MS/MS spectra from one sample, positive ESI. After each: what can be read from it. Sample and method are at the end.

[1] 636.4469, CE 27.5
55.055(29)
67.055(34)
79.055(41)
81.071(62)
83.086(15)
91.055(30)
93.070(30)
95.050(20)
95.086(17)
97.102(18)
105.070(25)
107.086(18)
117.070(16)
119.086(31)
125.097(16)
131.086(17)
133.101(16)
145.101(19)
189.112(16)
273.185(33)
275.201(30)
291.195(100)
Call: Ion C36H62NO8+, likely [M+NH4]+ of C36H58O8; structure open.
Peak assignments: m/z 55.055 C4H7+; m/z 67.055 C5H7+; m/z 79.055 C6H7+; m/z 81.071 C6H9+; m/z 83.086 C6H11+; m/z 91.055 C7H7+; m/z 93.070 C7H9+; m/z 95.050 C6H7O+; m/z 95.086 C7H11+; m/z 97.102 C7H13+; m/z 105.070 C8H9+; m/z 107.086 C8H11+; m/z 117.070 C9H9+; m/z 119.086 C9H11+; m/z 125.097 C8H13O+; m/z 131.086 C10H11+; m/z 133.101 C10H13+; m/z 145.101 C11H13+; m/z 189.112 C9H17O4+; m/z 273.185 C18H25O2+; m/z 275.201 C18H27O2+; m/z 291.195 C18H27O3+

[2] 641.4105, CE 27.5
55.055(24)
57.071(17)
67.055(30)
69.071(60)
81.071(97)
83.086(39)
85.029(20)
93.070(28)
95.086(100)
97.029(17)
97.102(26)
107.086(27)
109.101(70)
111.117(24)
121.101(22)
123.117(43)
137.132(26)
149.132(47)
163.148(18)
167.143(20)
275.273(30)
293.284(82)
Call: Ion formula probably C31H61O13+.
Peak assignments: m/z 55.055 C4H7+; m/z 57.071 C4H9+; m/z 67.055 C5H7+; m/z 69.071 C5H9+; m/z 81.071 C6H9+; m/z 83.086 C6H11+; m/z 85.029 C4H5O2+; m/z 93.070 C7H9+; m/z 95.086 C7H11+; m/z 97.029 C5H5O2+; m/z 97.102 C7H13+; m/z 107.086 C8H11+; m/z 109.101 C8H13+; m/z 111.117 C8H15+; m/z 121.101 C9H13+; m/z 123.117 C9H15+; m/z 137.132 C10H17+; m/z 149.132 C11H17+; m/z 163.148 C12H19+; m/z 167.143 C11H19O+; m/z 275.273 C20H35+; m/z 293.284 C20H37O+

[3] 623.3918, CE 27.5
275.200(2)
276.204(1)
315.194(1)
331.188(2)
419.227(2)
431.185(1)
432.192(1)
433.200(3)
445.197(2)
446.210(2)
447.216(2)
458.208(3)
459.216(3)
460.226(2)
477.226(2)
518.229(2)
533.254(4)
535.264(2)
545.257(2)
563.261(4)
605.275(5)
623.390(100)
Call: No formula scored well. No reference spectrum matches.

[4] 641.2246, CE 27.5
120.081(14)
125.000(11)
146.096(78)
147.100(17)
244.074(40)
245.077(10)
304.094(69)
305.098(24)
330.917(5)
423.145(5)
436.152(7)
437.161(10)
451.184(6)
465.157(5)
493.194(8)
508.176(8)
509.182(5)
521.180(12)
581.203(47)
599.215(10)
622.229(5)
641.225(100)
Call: Mass differences fit C2H2O to 599.215. Small ions: 146.096 C10H12N+, 120.081 C8H10N+. Often a marker: 120.081 (phenylalanine immonium); isomers are possible. No formula scored well. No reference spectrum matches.

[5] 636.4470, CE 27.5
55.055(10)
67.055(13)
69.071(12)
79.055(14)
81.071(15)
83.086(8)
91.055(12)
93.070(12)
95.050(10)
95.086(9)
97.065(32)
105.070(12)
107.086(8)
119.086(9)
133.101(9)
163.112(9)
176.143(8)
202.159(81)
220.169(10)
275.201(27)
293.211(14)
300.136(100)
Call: Ion formula probably C36H62NO8+.
Peak assignments: m/z 55.055 C4H7+; m/z 67.055 C5H7+; m/z 69.071 C5H9+; m/z 79.055 C6H7+; m/z 81.071 C6H9+; m/z 83.086 C6H11+; m/z 91.055 C7H7+; m/z 93.070 C7H9+; m/z 95.050 C6H7O+; m/z 95.086 C7H11+; m/z 97.065 C6H9O+; m/z 105.070 C8H9+; m/z 107.086 C8H11+; m/z 119.086 C9H11+; m/z 133.101 C10H13+; m/z 163.112 C11H15O+; m/z 176.143 C12H18N+; m/z 202.159 C14H20N+; m/z 220.169 C14H22NO+; m/z 275.201 C18H27O2+; m/z 293.211 C18H29O3+; m/z 300.136 C18H20O4+•

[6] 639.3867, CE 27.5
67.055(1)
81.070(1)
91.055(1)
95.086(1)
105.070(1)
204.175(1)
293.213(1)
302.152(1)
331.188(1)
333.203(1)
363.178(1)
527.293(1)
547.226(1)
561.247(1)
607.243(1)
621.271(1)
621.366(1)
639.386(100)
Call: Ion formula probably C36H56NaO8+.
Peak assignments: m/z 67.055 C5H7+; m/z 81.070 C6H9+; m/z 91.055 C7H7+; m/z 95.086 C7H11+; m/z 105.070 C8H9+; m/z 293.213 C18H29O3+; m/z 302.152 C18H22O4+•; m/z 331.188 C18H28NaO4+; m/z 363.178 C18H28NaO6+; m/z 639.386 C36H56NaO8+ (precursor)

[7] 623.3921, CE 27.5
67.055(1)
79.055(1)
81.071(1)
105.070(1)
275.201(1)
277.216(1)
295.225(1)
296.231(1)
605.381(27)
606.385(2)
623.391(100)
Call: Ion formula probably C36H56NaO7+.
Peak assignments: m/z 277.216 C18H29O2+; m/z 295.225 C16H32NaO3+; m/z 605.381 C36H54NaO6+ loss of H2O; m/z 623.391 C36H56NaO7+ (precursor)

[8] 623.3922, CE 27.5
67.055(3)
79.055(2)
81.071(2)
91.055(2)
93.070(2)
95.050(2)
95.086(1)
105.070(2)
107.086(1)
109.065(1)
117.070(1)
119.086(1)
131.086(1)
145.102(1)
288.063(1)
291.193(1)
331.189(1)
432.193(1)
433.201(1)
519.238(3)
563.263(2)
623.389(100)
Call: Small ions: 145.102 C11H13+, 131.086 C10H11+, 119.086 C9H11+, 117.070 C9H9+, 109.065 C7H9O+, 107.086 C8H11+, 105.070 C8H9+, 95.086 C7H11+, 95.050 C6H7O+, 93.070 C7H9+, 91.055 C7H7+, 81.071 C6H9+. Often a marker: 91.055 (benzyl or tropylium); isomers are possible. No formula scored well. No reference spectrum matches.

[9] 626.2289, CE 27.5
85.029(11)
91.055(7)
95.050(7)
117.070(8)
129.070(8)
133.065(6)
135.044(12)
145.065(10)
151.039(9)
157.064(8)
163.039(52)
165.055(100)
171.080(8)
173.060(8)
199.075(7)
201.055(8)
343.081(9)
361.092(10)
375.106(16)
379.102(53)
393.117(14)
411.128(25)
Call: Ion C25H40NO17+, likely [M+NH4]+ of C25H36O17; structure open.
Peak assignments: m/z 85.029 C4H5O2+; m/z 91.055 C7H7+; m/z 95.050 C6H7O+; m/z 117.070 C9H9+; m/z 129.070 C10H9+; m/z 133.065 C9H9O+; m/z 135.044 C8H7O2+; m/z 145.065 C10H9O+; m/z 151.039 C8H7O3+; m/z 157.064 C11H9O+; m/z 163.039 C9H7O3+; m/z 165.055 C9H9O3+; m/z 171.080 C12H11O+; m/z 173.060 C11H9O2+; m/z 199.075 C13H11O2+; m/z 201.055 C12H9O3+; m/z 343.081 C18H15O7+

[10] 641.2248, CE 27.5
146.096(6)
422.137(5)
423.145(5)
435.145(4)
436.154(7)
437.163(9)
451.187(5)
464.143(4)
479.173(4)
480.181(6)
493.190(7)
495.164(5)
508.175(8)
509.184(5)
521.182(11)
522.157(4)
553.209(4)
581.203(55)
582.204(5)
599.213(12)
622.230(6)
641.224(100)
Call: Ion C34H33N4O9+, likely [M+H]+ of C34H32N4O9; structure open.
Peak assignments: m/z 146.096 C10H12N+; m/z 451.187 C25H27N2O6+; m/z 479.173 C28H23N4O4+; m/z 480.181 C30H26NO5+; m/z 493.190 C31H27NO5+•; m/z 509.184 C29H25N4O5+; m/z 522.157 C31H24NO7+; m/z 553.209 C31H29N4O6+ loss of C3H4O3; m/z 581.203 C32H29N4O7+ loss of C2H4O2; m/z 599.213 C32H31N4O8+ loss of C2H2O; m/z 641.224 C34H33N4O9+ (precursor)

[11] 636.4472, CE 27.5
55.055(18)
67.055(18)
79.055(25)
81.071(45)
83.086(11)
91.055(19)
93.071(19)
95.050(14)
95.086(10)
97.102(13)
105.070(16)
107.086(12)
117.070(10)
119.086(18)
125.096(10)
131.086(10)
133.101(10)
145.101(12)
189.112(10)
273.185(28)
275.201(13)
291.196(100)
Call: Ion C36H62NO8+, likely [M+NH4]+ of C36H58O8; structure open.
Peak assignments: m/z 55.055 C4H7+; m/z 67.055 C5H7+; m/z 79.055 C6H7+; m/z 81.071 C6H9+; m/z 83.086 C6H11+; m/z 91.055 C7H7+; m/z 93.071 C7H9+; m/z 95.050 C6H7O+; m/z 95.086 C7H11+; m/z 97.102 C7H13+; m/z 105.070 C8H9+; m/z 107.086 C8H11+; m/z 117.070 C9H9+; m/z 119.086 C9H11+; m/z 125.096 C8H13O+; m/z 131.086 C10H11+; m/z 133.101 C10H13+; m/z 145.101 C11H13+; m/z 189.112 C9H17O4+; m/z 273.185 C18H25O2+; m/z 275.201 C18H27O2+; m/z 291.196 C18H27O3+

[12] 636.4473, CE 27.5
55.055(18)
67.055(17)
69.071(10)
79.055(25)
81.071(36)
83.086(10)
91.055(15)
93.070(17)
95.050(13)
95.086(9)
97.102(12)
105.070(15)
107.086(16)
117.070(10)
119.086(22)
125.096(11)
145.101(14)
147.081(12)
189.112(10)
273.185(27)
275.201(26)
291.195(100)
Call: Ion C36H62NO8+, likely [M+NH4]+ of C36H58O8; structure open.
Peak assignments: m/z 55.055 C4H7+; m/z 67.055 C5H7+; m/z 69.071 C5H9+; m/z 79.055 C6H7+; m/z 81.071 C6H9+; m/z 83.086 C6H11+; m/z 91.055 C7H7+; m/z 93.070 C7H9+; m/z 95.050 C6H7O+; m/z 95.086 C7H11+; m/z 97.102 C7H13+; m/z 105.070 C8H9+; m/z 107.086 C8H11+; m/z 117.070 C9H9+; m/z 119.086 C9H11+; m/z 125.096 C8H13O+; m/z 145.101 C11H13+; m/z 147.081 C10H11O+; m/z 189.112 C9H17O4+; m/z 273.185 C18H25O2+; m/z 275.201 C18H27O2+; m/z 291.195 C18H27O3+

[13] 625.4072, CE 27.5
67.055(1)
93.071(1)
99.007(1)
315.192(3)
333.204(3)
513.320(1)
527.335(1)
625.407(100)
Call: Ion formula probably C36H58NaO7+.
Peak assignments: m/z 67.055 C5H7+; m/z 93.071 C7H9+; m/z 333.204 C18H30NaO4+; m/z 513.320 C29H46NaO6+; m/z 527.335 C30H48NaO6+ loss of C6H10O; m/z 625.407 C36H58NaO7+ (precursor)

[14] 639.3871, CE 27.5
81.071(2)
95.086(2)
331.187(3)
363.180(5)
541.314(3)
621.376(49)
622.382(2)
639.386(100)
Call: Ion C36H56NaO8+, likely [M+Na]+ of C36H56O8; structure open.
Peak assignments: m/z 81.071 C6H9+; m/z 363.180 C18H28NaO6+; m/z 541.314 C30H46NaO7+ loss of C6H10O; m/z 621.376 C36H54NaO7+ loss of H2O; m/z 639.386 C36H56NaO8+ (precursor)

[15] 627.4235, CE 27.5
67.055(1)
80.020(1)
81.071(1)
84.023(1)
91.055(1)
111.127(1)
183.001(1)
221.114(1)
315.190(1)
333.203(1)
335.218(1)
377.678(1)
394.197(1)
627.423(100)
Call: Ion formula probably C36H60NaO7+.

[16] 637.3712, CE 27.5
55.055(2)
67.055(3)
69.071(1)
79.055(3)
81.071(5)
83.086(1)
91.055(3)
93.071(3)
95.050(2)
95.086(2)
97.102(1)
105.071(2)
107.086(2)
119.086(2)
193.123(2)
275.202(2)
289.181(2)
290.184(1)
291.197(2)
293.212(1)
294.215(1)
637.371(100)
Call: Small ions: 119.086 C9H11+, 105.071 C8H9+, 95.086 C7H11+, 95.050 C6H7O+, 91.055 C7H7+. Often a marker: 91.055 (benzyl or tropylium); isomers are possible. No formula scored well. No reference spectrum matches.

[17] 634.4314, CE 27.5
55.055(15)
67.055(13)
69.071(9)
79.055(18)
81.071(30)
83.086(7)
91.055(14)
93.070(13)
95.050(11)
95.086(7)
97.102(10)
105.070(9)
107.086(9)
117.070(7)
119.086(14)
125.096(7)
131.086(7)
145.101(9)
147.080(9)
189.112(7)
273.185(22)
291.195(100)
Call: Ion C36H60NO8+, likely [M+NH4]+ of C36H56O8; structure open.
Peak assignments: m/z 55.055 C4H7+; m/z 67.055 C5H7+; m/z 69.071 C5H9+; m/z 79.055 C6H7+; m/z 81.071 C6H9+; m/z 83.086 C6H11+; m/z 91.055 C7H7+; m/z 93.070 C7H9+; m/z 95.050 C6H7O+; m/z 95.086 C7H11+; m/z 97.102 C7H13+; m/z 105.070 C8H9+; m/z 107.086 C8H11+; m/z 117.070 C9H9+; m/z 119.086 C9H11+; m/z 125.096 C8H13O+; m/z 131.086 C10H11+; m/z 145.101 C11H13+; m/z 147.080 C10H11O+; m/z 189.112 C9H17O4+; m/z 273.185 C18H25O2+; m/z 291.195 C18H27O3+

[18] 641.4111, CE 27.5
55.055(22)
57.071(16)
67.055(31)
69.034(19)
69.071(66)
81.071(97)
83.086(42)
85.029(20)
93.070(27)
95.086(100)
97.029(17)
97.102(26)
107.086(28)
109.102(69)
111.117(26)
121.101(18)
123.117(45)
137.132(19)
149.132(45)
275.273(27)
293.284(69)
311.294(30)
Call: Ion formula probably C31H61O13+.
Peak assignments: m/z 55.055 C4H7+; m/z 57.071 C4H9+; m/z 67.055 C5H7+; m/z 69.034 C4H5O+; m/z 69.071 C5H9+; m/z 81.071 C6H9+; m/z 83.086 C6H11+; m/z 85.029 C4H5O2+; m/z 93.070 C7H9+; m/z 95.086 C7H11+; m/z 97.029 C5H5O2+; m/z 97.102 C7H13+; m/z 107.086 C8H11+; m/z 109.102 C8H13+; m/z 111.117 C8H15+; m/z 121.101 C9H13+; m/z 123.117 C9H15+; m/z 137.132 C10H17+; m/z 149.132 C11H17+; m/z 275.273 C20H35+; m/z 293.284 C20H37O+; m/z 311.294 C20H39O2+

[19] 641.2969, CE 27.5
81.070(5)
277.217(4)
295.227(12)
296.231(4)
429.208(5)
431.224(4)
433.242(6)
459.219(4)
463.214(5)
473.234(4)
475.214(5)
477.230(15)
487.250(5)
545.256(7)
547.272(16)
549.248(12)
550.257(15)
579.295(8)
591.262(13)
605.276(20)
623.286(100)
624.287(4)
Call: Ion C36H41N4O7+, likely [M+H]+ of C36H40N4O7; structure open. Class: Tetrapyrroles and derivatives.
Peak assignments: m/z 81.070 C6H9+; m/z 277.217 C18H29O2+; m/z 295.227 C18H31O3+; m/z 429.208 C29H25N4+; m/z 431.224 C29H27N4+; m/z 463.214 C29H27N4O2+; m/z 477.230 C30H29N4O2+; m/z 547.272 C34H35N4O3+ loss of C2H6O4; m/z 549.248 C30H35N3O7+•; m/z 550.257 C30H36N3O7+ loss of C6H5N; m/z 591.262 C35H35N4O5+ loss of CH6O2; m/z 605.276 C36H37N4O5+ loss of 2 H2O; m/z 623.286 C36H39N4O6+ loss of H2O

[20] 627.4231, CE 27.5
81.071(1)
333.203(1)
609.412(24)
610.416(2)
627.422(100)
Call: Ion formula probably C36H60NaO7+.
Structure candidates for C36H60O7 [M+Na]+, most likely first: C=C(CCC(C)C1C(O)CC2(C)C3C(O)CC4C(C)(C)C(OC5OCC(O)C(O)C5O)CCC45CC35CCC12C)C(C)C (0.11); C=C(CCC(C)C1C(O)CC2(C)C3CC(O)C4C(C)(C)C(OC5OCC(O)C(O)C5O)CCC45CC35CCC12C)C(C)C (0.04); not listed (0.85)
Peak assignments: m/z 81.071 C6H9+; m/z 609.412 C36H58NaO6+ loss of H2O; m/z 627.422 C36H60NaO7+ (precursor)

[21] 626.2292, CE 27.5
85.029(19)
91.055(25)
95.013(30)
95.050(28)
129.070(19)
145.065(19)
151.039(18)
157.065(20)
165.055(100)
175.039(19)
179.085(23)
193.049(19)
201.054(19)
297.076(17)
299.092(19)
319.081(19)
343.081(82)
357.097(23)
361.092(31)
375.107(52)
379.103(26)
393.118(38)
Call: Ion C25H40NO17+, likely [M+NH4]+ of C25H36O17; structure open.
Peak assignments: m/z 85.029 C4H5O2+; m/z 91.055 C7H7+; m/z 95.013 C5H3O2+; m/z 95.050 C6H7O+; m/z 129.070 C10H9+; m/z 145.065 C10H9O+; m/z 151.039 C8H7O3+; m/z 157.065 C11H9O+; m/z 165.055 C9H9O3+; m/z 175.039 C10H7O3+; m/z 179.085 C14H11+; m/z 193.049 C10H9O4+; m/z 297.076 C17H13O5+; m/z 299.092 C17H15O5+; m/z 343.081 C18H15O7+

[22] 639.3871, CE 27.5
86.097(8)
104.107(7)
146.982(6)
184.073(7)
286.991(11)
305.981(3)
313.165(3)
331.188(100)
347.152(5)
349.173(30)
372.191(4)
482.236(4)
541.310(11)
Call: Ion formula probably C36H56NaO8+.
Peak assignments: m/z 331.188 C18H28NaO4+
